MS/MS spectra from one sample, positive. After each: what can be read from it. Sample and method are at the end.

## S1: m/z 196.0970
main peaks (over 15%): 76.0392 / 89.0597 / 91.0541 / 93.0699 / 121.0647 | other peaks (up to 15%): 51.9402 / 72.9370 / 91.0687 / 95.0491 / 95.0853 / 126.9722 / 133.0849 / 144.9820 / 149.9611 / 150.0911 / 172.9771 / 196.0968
Tentatively the lipid FA 8:3 amide of glycine (C10H13NO3, [M+H]+). Estimated probability 0.54. Eluted at 236 s.
Annotated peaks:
- 196.0968: precursor
- 150.0911: C9H12NO+ (CH2O2 lost)
- 121.0647: C8H9O+ (C2H5NO2 lost)
- 95.0853: C7H11+ (C3H3NO3 lost)
- 95.0491: C6H7O+ (C4H7NO2 lost)
- 93.0699: C7H9+ (C3H5NO3 lost)
- 91.0541: C7H7+ (C3H7NO3 lost)
- 89.0597: C4H9O2+ (C6H5NO lost)
- 76.0392: C2H6NO2+ (C8H8O lost)

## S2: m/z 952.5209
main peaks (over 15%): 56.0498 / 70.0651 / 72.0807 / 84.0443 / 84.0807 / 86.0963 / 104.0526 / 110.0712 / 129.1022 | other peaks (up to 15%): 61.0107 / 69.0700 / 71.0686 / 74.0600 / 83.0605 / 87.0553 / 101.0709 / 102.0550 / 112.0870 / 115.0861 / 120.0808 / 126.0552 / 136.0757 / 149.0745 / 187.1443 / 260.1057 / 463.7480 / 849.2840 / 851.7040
By mass alone: 136.0757 C8H10NO+, 129.1022 C6H13N2O+, 120.0808 C8H10N+, 115.0861 C5H11N2O+, 112.0870 C5H10N3+, 110.0712 C5H8N3+, 102.0550 C4H8NO2+, 101.0709 C4H9N2O+, 86.0963 C5H12N+, 84.0807 C5H10N+, 84.0443 C4H6NO+, 83.0605 C4H7N2+, 74.0600 C3H8NO+, 72.0807 C4H10N+, 70.0651 C4H8N+, 69.0700 C5H9+, 56.0498 C3H6N+. No formula scored well. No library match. Eluted at 264 s.

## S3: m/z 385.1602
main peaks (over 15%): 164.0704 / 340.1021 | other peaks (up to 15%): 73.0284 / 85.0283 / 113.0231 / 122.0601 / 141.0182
Best ion formula, uncertain: C17H25N2O8+. Estimated probability 0.68. Eluted at 225 s.
Annotated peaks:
- 340.1021: C15H18NO8+ (C2H7N lost)
- 164.0704: C9H10NO2+
- 141.0182: C6H5O4+
- 122.0601: C7H8NO+
- 113.0231: C5H5O3+
- 85.0283: C4H5O2+
- 73.0284: C3H5O2+

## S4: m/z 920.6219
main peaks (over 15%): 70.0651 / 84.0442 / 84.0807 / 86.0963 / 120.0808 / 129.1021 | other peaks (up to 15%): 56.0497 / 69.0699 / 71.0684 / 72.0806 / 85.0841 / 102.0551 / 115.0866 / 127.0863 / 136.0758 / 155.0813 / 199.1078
By mass alone: 136.0758 C8H10NO+, 129.1021 C6H13N2O+, 127.0863 C6H11N2O+, 120.0808 C8H10N+, 86.0963 C5H12N+, 84.0807 C5H10N+, 84.0442 C4H6NO+, 70.0651 C4H8N+, 56.0497 C3H6N+. No formula scored well. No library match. Eluted at 267 s.

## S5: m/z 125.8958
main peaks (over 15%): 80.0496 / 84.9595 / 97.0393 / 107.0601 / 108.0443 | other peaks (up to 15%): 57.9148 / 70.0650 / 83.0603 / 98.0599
No formula scored well. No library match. Eluted at 248 s.

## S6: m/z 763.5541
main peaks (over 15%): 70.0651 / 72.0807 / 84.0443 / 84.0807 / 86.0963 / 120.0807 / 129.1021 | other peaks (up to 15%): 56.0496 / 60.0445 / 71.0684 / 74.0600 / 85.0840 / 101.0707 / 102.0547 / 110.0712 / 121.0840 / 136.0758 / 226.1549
By mass alone: 136.0758 C8H10NO+, 129.1021 C6H13N2O+, 120.0807 C8H10N+, 110.0712 C5H8N3+, 102.0547 C4H8NO2+, 101.0707 C4H9N2O+, 86.0963 C5H12N+, 84.0807 C5H10N+, 84.0443 C4H6NO+, 72.0807 C4H10N+, 70.0651 C4H8N+, 60.0445 C2H6NO+, 56.0496 C3H6N+. No formula scored well. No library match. Eluted at 257 s.

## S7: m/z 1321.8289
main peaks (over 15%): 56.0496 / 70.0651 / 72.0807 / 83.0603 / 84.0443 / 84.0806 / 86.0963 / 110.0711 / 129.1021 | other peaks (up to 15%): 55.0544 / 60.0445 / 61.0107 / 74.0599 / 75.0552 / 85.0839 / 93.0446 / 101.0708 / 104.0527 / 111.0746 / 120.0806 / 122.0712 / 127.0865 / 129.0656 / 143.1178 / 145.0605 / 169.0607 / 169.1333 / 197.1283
By mass alone: 169.1333 C9H17N2O+, 143.1178 C7H15N2O+, 129.1021 C6H13N2O+, 120.0806 C8H10N+, 110.0711 C5H8N3+, 101.0708 C4H9N2O+, 93.0446 C5H5N2+, 86.0963 C5H12N+, 84.0806 C5H10N+, 84.0443 C4H6NO+, 83.0603 C4H7N2+, 74.0599 C3H8NO+, 72.0807 C4H10N+, 70.0651 C4H8N+, 60.0445 C2H6NO+, 56.0496 C3H6N+, 55.0544 C4H7+. No formula scored well. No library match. Eluted at 247 s.

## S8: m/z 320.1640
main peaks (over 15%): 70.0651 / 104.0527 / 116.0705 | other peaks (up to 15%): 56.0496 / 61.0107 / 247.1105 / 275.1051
Best ion formula, uncertain: C13H26N3O4S+. This scan alone may not settle the call. Estimated probability 0.62. Eluted at 229 s.
Annotated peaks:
- 275.1051: C11H19N2O4S+ (C2H7N lost)
- 247.1105: C10H19N2O3S+ (C3H7NO lost)
- 116.0705: C5H10NO2+
- 104.0527: C4H10NS+
- 70.0651: C4H8N+
- 61.0107: C2H5S+
- 56.0496: C3H6N+
Possible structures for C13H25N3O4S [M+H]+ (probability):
- 0.26 Ile-Gly-Met, CCC(C)C(N)C(=O)NCC(=O)NC(CCSC)C(=O)O
- 0.74 something else

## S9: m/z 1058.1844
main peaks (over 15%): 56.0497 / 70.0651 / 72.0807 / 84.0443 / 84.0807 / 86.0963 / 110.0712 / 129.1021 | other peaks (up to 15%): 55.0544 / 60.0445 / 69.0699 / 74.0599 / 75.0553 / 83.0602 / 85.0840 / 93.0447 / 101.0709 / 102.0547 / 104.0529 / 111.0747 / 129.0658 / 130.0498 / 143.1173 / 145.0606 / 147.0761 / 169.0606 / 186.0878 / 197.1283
By mass alone: 130.0498 C5H8NO3+, 129.1021 C6H13N2O+, 110.0712 C5H8N3+, 101.0709 C4H9N2O+, 93.0447 C5H5N2+, 86.0963 C5H12N+, 84.0807 C5H10N+, 84.0443 C4H6NO+, 83.0602 C4H7N2+, 75.0553 C2H7N2O+, 74.0599 C3H8NO+, 72.0807 C4H10N+, 70.0651 C4H8N+, 69.0699 C5H9+, 60.0445 C2H6NO+, 56.0497 C3H6N+, 55.0544 C4H7+. No formula scored well. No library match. Eluted at 251 s.

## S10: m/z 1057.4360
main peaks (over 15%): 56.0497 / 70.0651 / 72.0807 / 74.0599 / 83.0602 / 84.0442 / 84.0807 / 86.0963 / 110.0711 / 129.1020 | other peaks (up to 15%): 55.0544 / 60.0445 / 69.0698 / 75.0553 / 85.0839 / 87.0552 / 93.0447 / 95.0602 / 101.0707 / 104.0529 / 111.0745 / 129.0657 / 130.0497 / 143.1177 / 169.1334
By mass alone: 143.1177 C7H15N2O+, 130.0497 C5H8NO3+, 129.1020 C6H13N2O+, 129.0657 C5H9N2O2+, 110.0711 C5H8N3+, 101.0707 C4H9N2O+, 95.0602 C5H7N2+, 93.0447 C5H5N2+, 87.0552 C3H7N2O+, 86.0963 C5H12N+, 84.0807 C5H10N+, 84.0442 C4H6NO+, 83.0602 C4H7N2+, 74.0599 C3H8NO+, 72.0807 C4H10N+, 70.0651 C4H8N+, 69.0698 C5H9+, 60.0445 C2H6NO+, 56.0497 C3H6N+, 55.0544 C4H7+. No formula scored well. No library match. Eluted at 249 s.

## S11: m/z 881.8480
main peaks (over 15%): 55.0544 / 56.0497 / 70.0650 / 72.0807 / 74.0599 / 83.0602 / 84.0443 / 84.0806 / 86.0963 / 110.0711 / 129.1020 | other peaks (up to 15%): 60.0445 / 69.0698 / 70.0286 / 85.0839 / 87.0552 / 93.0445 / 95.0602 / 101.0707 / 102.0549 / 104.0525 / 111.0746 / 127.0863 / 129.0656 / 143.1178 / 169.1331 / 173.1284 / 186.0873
By mass alone: 143.1178 C7H15N2O+, 129.1020 C6H13N2O+, 110.0711 C5H8N3+, 102.0549 C4H8NO2+, 101.0707 C4H9N2O+, 93.0445 C5H5N2+, 87.0552 C3H7N2O+, 86.0963 C5H12N+, 84.0806 C5H10N+, 84.0443 C4H6NO+, 83.0602 C4H7N2+, 74.0599 C3H8NO+, 72.0807 C4H10N+, 70.0650 C4H8N+, 69.0698 C5H9+, 60.0445 C2H6NO+, 56.0497 C3H6N+, 55.0544 C4H7+. No formula scored well. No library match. Eluted at 248 s.

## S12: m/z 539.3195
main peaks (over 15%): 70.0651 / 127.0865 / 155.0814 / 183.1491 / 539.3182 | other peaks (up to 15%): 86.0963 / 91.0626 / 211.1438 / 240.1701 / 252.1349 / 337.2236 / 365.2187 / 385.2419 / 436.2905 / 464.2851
Best ion formula, uncertain: C25H43N6O7+. Estimated probability 0.62. Eluted at 228 s.
Annotated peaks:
- 539.3182: precursor
- 464.2851: C23H38N5O5+ (C2H5NO2 lost)
- 436.2905: C22H38N5O4+ (C3H5NO3 lost)
- 365.2187: C18H29N4O4+ (C7H14N2O3 lost)
- 337.2236: C17H29N4O3+
- 252.1349: C12H18N3O3+
- 240.1701: C12H22N3O2+
- 211.1438: C11H19N2O2+
- 183.1491: C10H19N2O+
- 155.0814: C7H11N2O2+
- 127.0865: C6H11N2O+
- 86.0963: C5H12N+
- 70.0651: C4H8N+

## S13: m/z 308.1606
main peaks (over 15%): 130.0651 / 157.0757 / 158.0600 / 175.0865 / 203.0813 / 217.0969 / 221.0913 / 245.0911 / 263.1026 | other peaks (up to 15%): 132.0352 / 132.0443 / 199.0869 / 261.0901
Precursor loses C2H7N to 263.1026, C3H9NO2 to 217.0969. By mass alone: 157.0757 C10H9N2+, 130.0651 C9H8N+. Candidate ion formulas, none certain: C15H22N3O4+, score 0.49. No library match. Eluted at 220 s.

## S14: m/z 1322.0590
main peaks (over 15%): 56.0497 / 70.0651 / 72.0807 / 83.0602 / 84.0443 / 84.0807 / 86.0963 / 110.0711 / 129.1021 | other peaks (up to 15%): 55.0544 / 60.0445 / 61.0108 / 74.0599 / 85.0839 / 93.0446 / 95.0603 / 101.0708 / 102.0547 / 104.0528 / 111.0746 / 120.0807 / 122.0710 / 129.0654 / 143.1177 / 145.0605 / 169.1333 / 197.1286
By mass alone: 169.1333 C9H17N2O+, 143.1177 C7H15N2O+, 129.1021 C6H13N2O+, 120.0807 C8H10N+, 110.0711 C5H8N3+, 101.0708 C4H9N2O+, 95.0603 C5H7N2+, 93.0446 C5H5N2+, 86.0963 C5H12N+, 84.0807 C5H10N+, 84.0443 C4H6NO+, 83.0602 C4H7N2+, 74.0599 C3H8NO+, 72.0807 C4H10N+, 70.0651 C4H8N+, 60.0445 C2H6NO+, 56.0497 C3H6N+, 55.0544 C4H7+. No formula scored well. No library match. Eluted at 249 s.

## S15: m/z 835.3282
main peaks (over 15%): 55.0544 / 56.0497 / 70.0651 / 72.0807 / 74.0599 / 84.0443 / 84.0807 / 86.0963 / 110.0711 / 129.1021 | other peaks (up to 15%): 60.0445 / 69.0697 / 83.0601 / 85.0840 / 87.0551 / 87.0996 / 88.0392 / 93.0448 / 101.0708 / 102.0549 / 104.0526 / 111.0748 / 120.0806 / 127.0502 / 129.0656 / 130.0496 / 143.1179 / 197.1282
By mass alone: 143.1179 C7H15N2O+, 129.1021 C6H13N2O+, 110.0711 C5H8N3+, 102.0549 C4H8NO2+, 101.0708 C4H9N2O+, 93.0448 C5H5N2+, 87.0551 C3H7N2O+, 86.0963 C5H12N+, 84.0807 C5H10N+, 84.0443 C4H6NO+, 83.0601 C4H7N2+, 74.0599 C3H8NO+, 72.0807 C4H10N+, 70.0651 C4H8N+, 69.0697 C5H9+, 60.0445 C2H6NO+, 56.0497 C3H6N+, 55.0544 C4H7+. No formula scored well. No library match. Eluted at 248 s.

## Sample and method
Organism: Mus musculus
Instrument: Q Exactive
Extract: 70% methanol
Material: kidney
Genotype: wild type
Title: BAAT knockout mouse metabolome
Keywords: Mouse, bile acid, BAAT
